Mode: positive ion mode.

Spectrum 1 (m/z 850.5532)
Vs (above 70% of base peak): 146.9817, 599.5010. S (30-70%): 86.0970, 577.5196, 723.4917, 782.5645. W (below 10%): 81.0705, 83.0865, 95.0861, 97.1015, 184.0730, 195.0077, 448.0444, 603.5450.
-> Fragments with one fitting formula: 95.0861 C7H11+, 86.0970 C5H12N+. tR 14.3 min.

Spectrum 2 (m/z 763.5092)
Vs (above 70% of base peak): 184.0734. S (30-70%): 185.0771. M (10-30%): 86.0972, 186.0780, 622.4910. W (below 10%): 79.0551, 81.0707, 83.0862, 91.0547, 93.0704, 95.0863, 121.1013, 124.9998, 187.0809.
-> Ion formula probably C41H74NNaO8P+. What was isolated is the M+1 isotope of that ion. (p = 0.65). tR 14.8 min.

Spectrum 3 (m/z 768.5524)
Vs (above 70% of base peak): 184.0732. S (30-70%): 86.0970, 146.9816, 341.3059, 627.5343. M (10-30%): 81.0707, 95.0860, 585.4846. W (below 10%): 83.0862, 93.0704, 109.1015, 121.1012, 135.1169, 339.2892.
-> Losses from the precursor: C2H8NO4P to 627.5343. Fragments with one fitting formula: 135.1169 C10H15+, 121.1012 C9H13+, 109.1015 C8H13+, 95.0860 C7H11+, 93.0704 C7H9+, 86.0970 C5H12N+, 83.0862 C6H11+, 81.0707 C6H9+. tR 14.8 min.

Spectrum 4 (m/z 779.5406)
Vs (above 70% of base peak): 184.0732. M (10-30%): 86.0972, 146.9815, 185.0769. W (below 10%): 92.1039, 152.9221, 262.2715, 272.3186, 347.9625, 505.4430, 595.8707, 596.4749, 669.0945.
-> Ion formula probably C42H78NNaO8P+. What was isolated is the M+1 isotope of that ion. (p = 0.67). tR 13.4 min.

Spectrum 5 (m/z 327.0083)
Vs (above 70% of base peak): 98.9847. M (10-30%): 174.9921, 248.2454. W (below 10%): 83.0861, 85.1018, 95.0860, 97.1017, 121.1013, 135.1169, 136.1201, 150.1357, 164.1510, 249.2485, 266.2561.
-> Ion formula probably C9H19Cl3O4P+. tR 13.6 min.

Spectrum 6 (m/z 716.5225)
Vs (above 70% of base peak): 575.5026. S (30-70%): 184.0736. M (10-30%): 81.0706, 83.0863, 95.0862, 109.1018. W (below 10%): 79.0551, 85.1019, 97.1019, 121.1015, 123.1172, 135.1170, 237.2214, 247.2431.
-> Composition C39H75NO8P+; not identified further. Class: Glycerophospholipids. (p = 1.00). tR 15.0 min.
Assigned peaks: 184.0736 = C5H15NO4P+; 135.1170 = C10H15+; 121.1015 = C9H13+; 109.1018 = C8H13+; 97.1019 = C7H13+; 95.0862 = C7H11+; 83.0863 = C6H11+; 81.0706 = C6H9+

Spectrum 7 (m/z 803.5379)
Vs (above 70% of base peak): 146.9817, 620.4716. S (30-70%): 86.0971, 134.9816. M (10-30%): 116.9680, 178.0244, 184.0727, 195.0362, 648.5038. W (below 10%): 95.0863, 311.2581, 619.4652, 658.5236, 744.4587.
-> A weak lead: PC 36:5, C44H78NO8P, [M+Na]+. What was isolated is the M+1 isotope of that ion. (p = 0.52). tR 14.7 min.

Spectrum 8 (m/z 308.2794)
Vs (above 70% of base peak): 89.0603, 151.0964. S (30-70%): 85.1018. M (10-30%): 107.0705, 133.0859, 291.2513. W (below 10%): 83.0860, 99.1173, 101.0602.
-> [M+NH4]+ of C16H34O4; a weak lead is 2-[2-(2-decoxyethoxy)ethoxy]ethanol, CCCCCCCCCCOCCOCCOCCO or something close to it. Class: Organooxygen compounds. (p = 0.52). tR 14.3 min.
Chance of each structure for C16H34O4 [M+NH4]+: 2-[2-(2-decoxyethoxy)ethoxy]ethanol, CCCCCCCCCCOCCOCCOCCO (0.44); 2-[2-[2-(8-methylnonoxy)ethoxy]ethoxy]ethanol, CC(C)CCCCCCCOCCOCCOCCO (0.11); none of these (0.45)
Assigned peaks: 151.0964 = C6H15O4+; 107.0705 = C4H11O3+; 85.1018 = C6H13+

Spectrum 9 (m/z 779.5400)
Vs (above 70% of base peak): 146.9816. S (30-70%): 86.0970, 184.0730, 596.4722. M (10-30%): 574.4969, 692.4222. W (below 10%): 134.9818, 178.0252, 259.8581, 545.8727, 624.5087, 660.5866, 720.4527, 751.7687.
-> A weak lead: PC 34:3, C42H78NO8P, [M+Na]+. What was isolated is the M+1 isotope of that ion. (p = 0.54). tR 14.6 min.

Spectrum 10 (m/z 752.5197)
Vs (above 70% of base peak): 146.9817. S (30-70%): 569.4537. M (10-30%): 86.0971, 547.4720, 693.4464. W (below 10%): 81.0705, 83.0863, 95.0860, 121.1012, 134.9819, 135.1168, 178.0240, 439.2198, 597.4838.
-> Likely formula C40H76NO8P ([M+Na]+, ion C40H76NNaO8P+). Class: Glycerophospholipids. (p = 0.77). tR 15.1 min.
Assigned peaks: 547.4720 = C33H64NaO4+; 178.0240 = C3H10NNaO4P+; 146.9817 = C2H5NaO4P+; 135.1168 = C10H15+; 134.9819 = CH5NaO4P+; 121.1012 = C9H13+; 95.0860 = C7H11+; 86.0971 = C5H12N+; 83.0863 = C6H11+; 81.0705 = C6H9+

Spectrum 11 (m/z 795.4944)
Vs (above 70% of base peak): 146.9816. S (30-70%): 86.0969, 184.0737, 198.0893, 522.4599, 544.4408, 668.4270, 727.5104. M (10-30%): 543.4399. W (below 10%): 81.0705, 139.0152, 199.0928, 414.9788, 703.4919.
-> Fragments with one fitting formula: 86.0969 C5H12N+, 81.0705 C6H9+. tR 14.2 min.

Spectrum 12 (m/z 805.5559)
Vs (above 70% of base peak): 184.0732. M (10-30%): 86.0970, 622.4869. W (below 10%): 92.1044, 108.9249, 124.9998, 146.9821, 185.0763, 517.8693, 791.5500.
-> Lipid PC 38:7 (C46H78NO8P, [M+H]+); chains and positions are not fixed. What was isolated is the M+1 isotope of that ion. (p = 0.92). tR 13.7 min.

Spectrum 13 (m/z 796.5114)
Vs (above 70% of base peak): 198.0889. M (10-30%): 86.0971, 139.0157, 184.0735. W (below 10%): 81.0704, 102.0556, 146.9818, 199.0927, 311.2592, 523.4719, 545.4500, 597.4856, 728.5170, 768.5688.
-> Fragments with one fitting formula: 102.0556 C4H8NO2+, 86.0971 C5H12N+. tR 13.2 min.

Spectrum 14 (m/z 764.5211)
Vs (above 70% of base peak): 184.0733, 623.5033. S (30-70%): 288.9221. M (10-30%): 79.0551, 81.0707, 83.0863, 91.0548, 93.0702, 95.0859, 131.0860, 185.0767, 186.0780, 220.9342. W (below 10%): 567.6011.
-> Composition C43H75NO8P+; not identified further. Class: Glycerophospholipids. (p = 0.99). tR 14.3 min.
Assigned peaks: 184.0733 = C5H15NO4P+; 131.0860 = C10H11+; 95.0859 = C7H11+; 93.0702 = C7H9+; 91.0548 = C7H7+; 83.0863 = C6H11+; 81.0707 = C6H9+; 79.0551 = C6H7+

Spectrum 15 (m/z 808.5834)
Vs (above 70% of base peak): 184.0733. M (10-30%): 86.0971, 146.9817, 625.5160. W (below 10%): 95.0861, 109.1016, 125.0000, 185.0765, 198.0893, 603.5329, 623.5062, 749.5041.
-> Ion formula probably C44H84NNaO8P+. (p = 0.52). tR 14.1 min.
Assigned peaks: 623.5062 = C41H67O4+; 146.9817 = C2H5NaO4P+; 86.0971 = C5H12N+

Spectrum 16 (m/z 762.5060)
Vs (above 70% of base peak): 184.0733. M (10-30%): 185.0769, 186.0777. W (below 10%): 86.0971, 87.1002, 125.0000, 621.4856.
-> Ion formula probably C41H74NNaO8P+. Class: Glycerophospholipids. (p = 0.78). tR 15.0 min.
Assigned peaks: 86.0971 = C5H12N+

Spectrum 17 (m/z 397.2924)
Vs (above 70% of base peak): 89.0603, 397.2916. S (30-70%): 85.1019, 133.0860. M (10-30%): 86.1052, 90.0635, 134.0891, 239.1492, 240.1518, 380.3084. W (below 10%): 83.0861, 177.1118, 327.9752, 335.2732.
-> Fragments with one fitting formula: 133.0860 C6H13O3+, 89.0603 C4H9O2+, 85.1019 C6H13+, 83.0861 C6H11+. Often a marker: 133.0860 (polyethylene glycol unit), 89.0603 (polyethylene glycol unit); isomers are possible. tR 13.4 min.

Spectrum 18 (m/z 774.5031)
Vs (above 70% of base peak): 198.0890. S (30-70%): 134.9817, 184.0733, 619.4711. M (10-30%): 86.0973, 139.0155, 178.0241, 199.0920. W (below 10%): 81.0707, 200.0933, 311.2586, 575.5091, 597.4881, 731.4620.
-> Ion formula probably C42H74NNaO8P+. (p = 0.52). tR 13.7 min.
Assigned peaks: 178.0241 = C3H10NNaO4P+; 134.9817 = CH5NaO4P+; 86.0973 = C5H12N+

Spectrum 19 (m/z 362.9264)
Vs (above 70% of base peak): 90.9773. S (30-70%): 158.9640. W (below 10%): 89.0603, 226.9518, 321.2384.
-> Reads as salt cluster ion (C5H5O10Na6+). (p = 0.94). tR 13.1 min.

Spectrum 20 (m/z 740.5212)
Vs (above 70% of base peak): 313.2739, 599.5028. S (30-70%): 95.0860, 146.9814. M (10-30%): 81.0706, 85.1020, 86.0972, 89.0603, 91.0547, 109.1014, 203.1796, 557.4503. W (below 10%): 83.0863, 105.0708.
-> Ion formula probably C41H75NO8P+. Class: Glycerophospholipids. (p = 0.87). tR 14.2 min.
Assigned peaks: 313.2739 = C19H37O3+; 203.1796 = C15H23+; 109.1014 = C8H13+; 105.0708 = C8H9+; 95.0860 = C7H11+; 91.0547 = C7H7+; 86.0972 = C5H12N+; 85.1020 = C6H13+; 83.0863 = C6H11+; 81.0706 = C6H9+

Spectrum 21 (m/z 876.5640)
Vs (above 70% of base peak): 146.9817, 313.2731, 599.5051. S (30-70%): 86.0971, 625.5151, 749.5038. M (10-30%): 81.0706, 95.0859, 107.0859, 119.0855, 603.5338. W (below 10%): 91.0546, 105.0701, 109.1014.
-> Fragments with one fitting formula: 119.0855 C9H11+, 109.1014 C8H13+, 107.0859 C8H11+, 105.0701 C8H9+, 95.0859 C7H11+, 91.0546 C7H7+, 86.0971 C5H12N+, 81.0706 C6H9+. Often a marker: 86.0971 (leucine or isoleucine immonium); isomers are possible. tR 14.4 min.

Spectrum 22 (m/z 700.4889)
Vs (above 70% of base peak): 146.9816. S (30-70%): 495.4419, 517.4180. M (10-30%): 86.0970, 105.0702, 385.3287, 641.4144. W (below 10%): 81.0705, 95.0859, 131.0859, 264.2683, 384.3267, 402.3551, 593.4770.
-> A weak lead: PC 28:0, C36H72NO8P, [M+Na]+. (p = 0.56). tR 14.0 min.
Assigned peaks: 384.3267 = C26H42NO+; 146.9816 = C2H5NaO4P+; 131.0859 = C10H11+; 105.0702 = C8H9+; 95.0859 = C7H11+; 86.0970 = C5H12N+; 81.0705 = C6H9+

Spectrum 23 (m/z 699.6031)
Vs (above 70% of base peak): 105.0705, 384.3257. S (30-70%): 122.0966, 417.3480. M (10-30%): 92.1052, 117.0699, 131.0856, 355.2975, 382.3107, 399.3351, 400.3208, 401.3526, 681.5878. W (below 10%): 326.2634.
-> Ion formula probably C44H79N2O4+. (p = 0.64). tR 13.3 min.
Chance of each structure for C44H78N2O4 [M+H]+: CCCCCCC(O)CC=CCCCCCCCC(=O)NCc1cccc(CNC(=O)CCCCCCCCCCC(O)CCCCCC)c1 (in silico) (0.15); none of these (0.85)
Assigned peaks: 417.3480 = C26H45N2O2+; 382.3107 = C26H40NO+; 355.2975 = C20H39N2O3+; 131.0856 = C10H11+; 122.0966 = C8H12N+; 117.0699 = C9H9+; 105.0705 = C8H9+

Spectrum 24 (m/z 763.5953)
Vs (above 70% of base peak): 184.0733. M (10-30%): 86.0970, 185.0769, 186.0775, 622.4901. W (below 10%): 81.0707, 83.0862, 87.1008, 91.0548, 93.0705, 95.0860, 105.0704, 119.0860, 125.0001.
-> Ion formula probably C41H84N2O8P+. (p = 0.68). tR 14.8 min.
Assigned peaks: 184.0733 = C5H15NO4P+; 125.0001 = C2H6O4P+; 119.0860 = C9H11+; 95.0860 = C7H11+; 93.0705 = C7H9+; 91.0548 = C7H7+; 86.0970 = C5H12N+; 81.0707 = C6H9+

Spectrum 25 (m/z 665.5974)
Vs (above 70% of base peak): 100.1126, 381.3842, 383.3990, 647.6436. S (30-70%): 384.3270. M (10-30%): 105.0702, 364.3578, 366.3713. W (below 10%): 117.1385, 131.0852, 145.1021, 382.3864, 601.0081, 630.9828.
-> Fragments with one fitting formula: 105.0702 C8H9+, 100.1126 C6H14N+. tR 14.6 min.

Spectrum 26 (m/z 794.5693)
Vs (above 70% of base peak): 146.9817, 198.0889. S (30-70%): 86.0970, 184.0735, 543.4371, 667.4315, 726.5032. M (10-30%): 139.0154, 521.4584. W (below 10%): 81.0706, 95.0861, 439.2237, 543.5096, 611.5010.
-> Composition C45H81NO8P+; not identified further. Class: Glycerophospholipids. (p = 0.98). tR 14.2 min.
Assigned peaks: 726.5032 = C44H71O6P+•; 521.4584 = C33H61O4+; 198.0889 = C6H17NO4P+; 184.0735 = C5H15NO4P+; 139.0154 = C3H8O4P+; 95.0861 = C7H11+; 86.0970 = C5H12N+; 81.0706 = C6H9+

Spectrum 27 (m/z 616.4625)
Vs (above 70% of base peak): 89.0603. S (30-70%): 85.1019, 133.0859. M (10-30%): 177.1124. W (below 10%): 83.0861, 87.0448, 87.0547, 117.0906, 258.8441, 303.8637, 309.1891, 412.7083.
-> [M+NH4]+ of C30H62O11; a weak lead is CCCCCCCCCCOCCOCCOCCOCCOCCOCCOCCOCCOCCOCCO or something close to it. Class: Organooxygen compounds. (p = 0.52). tR 15.2 min.
Chance of each structure for C30H62O11 [M+NH4]+: CCCCCCCCCCOCCOCCOCCOCCOCCOCCOCCOCCOCCOCCO (0.37); none of these (0.63)
Assigned peaks: 177.1124 = C8H17O4+; 133.0859 = C6H13O3+; 117.0906 = C6H13O2+; 89.0603 = C4H9O2+; 87.0448 = C4H7O2+; 85.1019 = C6H13+; 83.0861 = C6H11+

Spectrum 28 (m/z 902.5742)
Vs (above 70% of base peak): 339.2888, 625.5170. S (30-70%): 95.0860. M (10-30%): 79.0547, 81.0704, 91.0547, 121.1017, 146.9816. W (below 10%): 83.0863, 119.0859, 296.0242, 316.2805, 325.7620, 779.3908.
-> Likely formula C47H81O13P ([M+NH4]+, ion C47H85NO13P+). Class: Glycerophospholipids. (p = 0.90). tR 14.5 min.
Assigned peaks: 625.5170 = C34H74O7P+; 121.1017 = C9H13+; 119.0859 = C9H11+; 95.0860 = C7H11+; 91.0547 = C7H7+; 83.0863 = C6H11+; 81.0704 = C6H9+; 79.0547 = C6H7+

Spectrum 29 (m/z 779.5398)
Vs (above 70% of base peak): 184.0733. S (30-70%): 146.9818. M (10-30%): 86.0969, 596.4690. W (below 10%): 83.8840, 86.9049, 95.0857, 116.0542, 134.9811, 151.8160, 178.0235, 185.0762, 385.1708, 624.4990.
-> Composition C42H78NNaO8P+; not identified further. Class: Glycerophospholipids. What was isolated is the M+1 isotope of that ion. (p = 0.91). tR 14.2 min.

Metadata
Organism or sample type: Homo sapiens
Instrument: Exactive (Thermo Scientific)
Preparation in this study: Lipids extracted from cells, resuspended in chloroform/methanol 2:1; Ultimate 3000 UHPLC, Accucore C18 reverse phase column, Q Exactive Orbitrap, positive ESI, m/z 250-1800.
Extract: chloroform/methanol
Strain: HepG2
Treatment: palmitate
Material: hepatoma cells
Study: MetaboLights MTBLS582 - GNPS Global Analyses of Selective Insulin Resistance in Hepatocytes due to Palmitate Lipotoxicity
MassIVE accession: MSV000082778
